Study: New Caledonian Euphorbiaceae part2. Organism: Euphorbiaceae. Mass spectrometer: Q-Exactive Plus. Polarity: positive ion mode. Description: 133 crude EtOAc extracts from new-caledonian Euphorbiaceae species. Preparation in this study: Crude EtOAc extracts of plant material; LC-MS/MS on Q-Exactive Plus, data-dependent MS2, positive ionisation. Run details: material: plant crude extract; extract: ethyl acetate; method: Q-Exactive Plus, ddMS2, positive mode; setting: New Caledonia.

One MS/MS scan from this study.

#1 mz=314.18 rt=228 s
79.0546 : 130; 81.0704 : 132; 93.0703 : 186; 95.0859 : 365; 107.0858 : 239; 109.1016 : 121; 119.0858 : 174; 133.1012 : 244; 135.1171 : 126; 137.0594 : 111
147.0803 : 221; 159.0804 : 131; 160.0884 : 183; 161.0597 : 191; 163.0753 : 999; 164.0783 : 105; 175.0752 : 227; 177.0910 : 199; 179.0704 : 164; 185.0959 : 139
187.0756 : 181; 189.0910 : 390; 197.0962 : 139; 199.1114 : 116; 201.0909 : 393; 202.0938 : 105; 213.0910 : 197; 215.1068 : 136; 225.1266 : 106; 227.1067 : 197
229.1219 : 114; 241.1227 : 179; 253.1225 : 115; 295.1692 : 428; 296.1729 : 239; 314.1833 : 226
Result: Probably not a sample metabolite as such: calcium adduct ion, CaC18H28NO+.
